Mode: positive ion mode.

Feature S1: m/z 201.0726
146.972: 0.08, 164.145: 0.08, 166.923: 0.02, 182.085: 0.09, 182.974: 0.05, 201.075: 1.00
Likely inorganic or metal-containing ion. This scan alone may not settle the call. Estimated probability 0.70. tR 1.3 min.

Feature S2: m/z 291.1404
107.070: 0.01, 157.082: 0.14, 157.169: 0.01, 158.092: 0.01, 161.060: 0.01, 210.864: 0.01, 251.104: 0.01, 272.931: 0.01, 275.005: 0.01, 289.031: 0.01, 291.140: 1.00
C11H24NaO7+; most likely C11H24O7 as [M+Na]+. No structure assigned. Another ion of the same compound would help confirm this. Estimated probability 0.85. tR 1.4 min.
Peak assignments: 291.140: precursor; 157.082: C6H14NaO3+; 107.070: C4H11O3+

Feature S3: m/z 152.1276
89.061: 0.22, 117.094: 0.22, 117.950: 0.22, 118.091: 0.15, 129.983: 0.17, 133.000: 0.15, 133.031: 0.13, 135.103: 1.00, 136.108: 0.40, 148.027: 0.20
Tentative composition C6H18NO3+. tR 1.2 min.

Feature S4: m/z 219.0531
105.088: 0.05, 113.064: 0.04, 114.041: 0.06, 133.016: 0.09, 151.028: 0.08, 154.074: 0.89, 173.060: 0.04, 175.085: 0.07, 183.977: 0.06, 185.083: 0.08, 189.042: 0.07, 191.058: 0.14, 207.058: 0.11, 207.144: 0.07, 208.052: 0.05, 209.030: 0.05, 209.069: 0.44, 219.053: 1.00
Likely calcium adduct ion: CaC7H15O5+. This scan alone may not settle the call. Estimated probability 0.90. tR 1.1 min.

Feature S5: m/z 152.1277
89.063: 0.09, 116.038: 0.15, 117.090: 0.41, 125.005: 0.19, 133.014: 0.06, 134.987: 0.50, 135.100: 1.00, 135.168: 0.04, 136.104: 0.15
Ion formula C6H18NO3+; adduct and structure open. This scan alone may not settle the call. tR 1.2 min.

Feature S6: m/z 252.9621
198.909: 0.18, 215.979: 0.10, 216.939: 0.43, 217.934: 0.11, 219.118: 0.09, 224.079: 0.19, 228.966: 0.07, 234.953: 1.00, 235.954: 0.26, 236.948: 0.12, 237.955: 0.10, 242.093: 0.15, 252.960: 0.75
Likely inorganic or metal-containing ion. Estimated probability 0.80. tR 1.3 min.

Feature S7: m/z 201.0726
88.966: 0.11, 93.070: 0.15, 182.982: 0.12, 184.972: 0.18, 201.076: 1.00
Likely inorganic or metal-containing ion. This scan alone may not settle the call. Estimated probability 0.77. tR 1.1 min.

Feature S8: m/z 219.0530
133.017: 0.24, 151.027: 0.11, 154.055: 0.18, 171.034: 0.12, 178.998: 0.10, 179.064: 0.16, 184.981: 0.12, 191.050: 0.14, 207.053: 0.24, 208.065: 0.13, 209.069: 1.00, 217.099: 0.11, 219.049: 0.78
Likely calcium adduct ion: CaC7H15O5+. This scan alone may not settle the call. Estimated probability 0.88. tR 1.2 min.

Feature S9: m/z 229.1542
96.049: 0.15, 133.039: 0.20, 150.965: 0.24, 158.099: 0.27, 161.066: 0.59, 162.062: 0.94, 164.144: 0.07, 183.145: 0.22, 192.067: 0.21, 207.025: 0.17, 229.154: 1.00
Tentative composition C11H21N2O3+. This scan alone may not settle the call. Much of the strong signal is not assigned to this ion. tR 1.0 min.

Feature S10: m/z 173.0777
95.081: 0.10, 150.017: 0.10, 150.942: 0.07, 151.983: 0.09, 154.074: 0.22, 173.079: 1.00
Tentative composition C6H14NaO4+. Another ion of the same compound would help confirm this. tR 1.2 min.

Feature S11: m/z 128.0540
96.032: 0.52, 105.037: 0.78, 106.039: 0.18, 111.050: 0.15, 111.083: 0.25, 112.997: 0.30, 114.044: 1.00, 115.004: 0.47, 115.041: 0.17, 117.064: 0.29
Tentative composition C6H10NS+. This scan alone may not settle the call. Much of the strong signal is not assigned to this ion. tR 0.9 min.

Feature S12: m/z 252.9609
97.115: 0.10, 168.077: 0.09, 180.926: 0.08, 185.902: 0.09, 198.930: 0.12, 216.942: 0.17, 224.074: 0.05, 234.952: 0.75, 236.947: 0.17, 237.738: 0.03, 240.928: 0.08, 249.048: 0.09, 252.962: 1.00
Likely inorganic or metal-containing ion. Estimated probability 0.80. tR 1.3 min.

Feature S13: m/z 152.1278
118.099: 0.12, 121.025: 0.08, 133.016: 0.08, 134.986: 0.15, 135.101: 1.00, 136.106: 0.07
C6H18NO3+; most likely C6H14O3 as [M+NH4]+. No structure assigned. This scan alone may not settle the call. Estimated probability 0.92. tR 1.2 min.
Ranked candidates for C6H14O3 [M+NH4]+: 1,1'-oxydi-2-propanol, CC(O)COCC(C)O: 12%; 2-(2-Ethoxyethoxy)ethanol, CCOCCOCCO: 9%; none of these: 79%
Peak assignments: 135.101: C6H15O3+ (NH3 lost)

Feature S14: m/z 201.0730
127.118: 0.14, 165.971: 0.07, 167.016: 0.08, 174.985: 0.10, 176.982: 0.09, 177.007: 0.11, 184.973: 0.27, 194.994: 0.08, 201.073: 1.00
Likely inorganic or metal-containing ion. This scan alone may not settle the call. Estimated probability 0.78. tR 1.2 min.

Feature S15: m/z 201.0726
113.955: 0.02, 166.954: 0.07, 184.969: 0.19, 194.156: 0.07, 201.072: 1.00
Likely inorganic or metal-containing ion. This scan alone may not settle the call. Estimated probability 0.72. tR 1.1 min.

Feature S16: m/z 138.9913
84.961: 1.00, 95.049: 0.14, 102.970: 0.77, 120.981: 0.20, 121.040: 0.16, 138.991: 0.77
Likely calcium adduct ion: CaCH7O5+. Estimated probability 0.79. tR 1.3 min.

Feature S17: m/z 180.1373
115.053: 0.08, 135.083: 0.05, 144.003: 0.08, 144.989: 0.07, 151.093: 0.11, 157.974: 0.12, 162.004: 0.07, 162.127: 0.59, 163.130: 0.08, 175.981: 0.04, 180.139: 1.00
Ion formula C11H18NO+; adduct and structure open. tR 1.3 min.

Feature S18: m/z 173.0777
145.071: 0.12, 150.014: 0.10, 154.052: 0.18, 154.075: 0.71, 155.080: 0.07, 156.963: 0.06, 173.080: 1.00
Tentative composition C6H14NaO4+. Another ion of the same compound would help confirm this. tR 1.2 min.

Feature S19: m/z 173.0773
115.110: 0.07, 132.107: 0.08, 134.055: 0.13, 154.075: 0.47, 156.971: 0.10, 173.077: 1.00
Tentative composition C6H14NaO4+. Another ion of the same compound would help confirm this. tR 1.1 min.

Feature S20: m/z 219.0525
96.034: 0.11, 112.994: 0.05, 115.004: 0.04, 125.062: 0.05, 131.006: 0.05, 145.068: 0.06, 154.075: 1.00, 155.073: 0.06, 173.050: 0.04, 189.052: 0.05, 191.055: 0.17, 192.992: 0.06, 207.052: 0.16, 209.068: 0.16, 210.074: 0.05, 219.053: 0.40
Likely calcium adduct ion: CaC7H15O5+. This scan alone may not settle the call. Estimated probability 0.86. tR 1.0 min.

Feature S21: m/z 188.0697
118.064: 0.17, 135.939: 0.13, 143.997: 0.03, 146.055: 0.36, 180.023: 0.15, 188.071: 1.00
Tentative composition C11H10NO2+. tR 1.2 min.

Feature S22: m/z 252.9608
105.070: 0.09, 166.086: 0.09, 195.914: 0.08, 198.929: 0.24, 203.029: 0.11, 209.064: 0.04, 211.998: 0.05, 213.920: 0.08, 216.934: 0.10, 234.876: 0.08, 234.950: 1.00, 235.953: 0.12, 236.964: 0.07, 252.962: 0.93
Likely inorganic or metal-containing ion. Estimated probability 0.80. tR 1.2 min.

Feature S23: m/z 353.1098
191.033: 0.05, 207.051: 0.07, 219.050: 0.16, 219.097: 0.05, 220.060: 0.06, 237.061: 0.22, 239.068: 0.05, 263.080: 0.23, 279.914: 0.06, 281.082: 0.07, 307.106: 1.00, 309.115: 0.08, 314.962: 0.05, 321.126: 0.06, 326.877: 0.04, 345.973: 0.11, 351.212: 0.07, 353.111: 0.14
Tentative composition C19H17N2O5+. This scan alone may not settle the call. Estimated probability 0.72. tR 1.4 min.
Peak assignments: 353.111: precursor; 307.106: C18H15N2O3+ (CH2O2 lost); 281.082: C17H13O4+ (C2H4N2O lost); 263.080: C16H11N2O2+ (C3H6O3 lost); 220.060: C11H10NO4+; 191.033: C10H7O4+

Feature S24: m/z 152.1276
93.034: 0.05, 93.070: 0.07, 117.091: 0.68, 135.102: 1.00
C6H18NO3+; most likely C6H14O3 as [M+NH4]+. No structure assigned. This scan alone may not settle the call. Estimated probability 0.90. tR 1.1 min.
Ranked candidates for C6H14O3 [M+NH4]+: 1,1'-oxydi-2-propanol, CC(O)COCC(C)O: 12%; 2-(2-Ethoxyethoxy)ethanol, CCOCCOCCO: 9%; none of these: 79%
Peak assignments: 135.102: C6H15O3+ (NH3 lost); 117.091: C6H13O2+ (H2O + NH3 lost)

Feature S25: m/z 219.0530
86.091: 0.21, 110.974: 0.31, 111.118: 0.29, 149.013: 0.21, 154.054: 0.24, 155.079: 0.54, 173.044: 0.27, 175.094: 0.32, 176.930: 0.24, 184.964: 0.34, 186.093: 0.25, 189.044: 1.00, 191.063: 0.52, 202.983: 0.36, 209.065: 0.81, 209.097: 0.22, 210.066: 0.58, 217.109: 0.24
Likely calcium adduct ion: CaC7H15O5+. This scan alone may not settle the call. Estimated probability 0.87. tR 1.2 min.

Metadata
Sample origin: Homo sapiens
Instrument: maXis
Method: C18 reverse phase, ESI positive, maXis
Material: facial skin swab
Extract: ethanol-water 1:1
Clinical group: healthy
Dataset: Shiseido skin samples
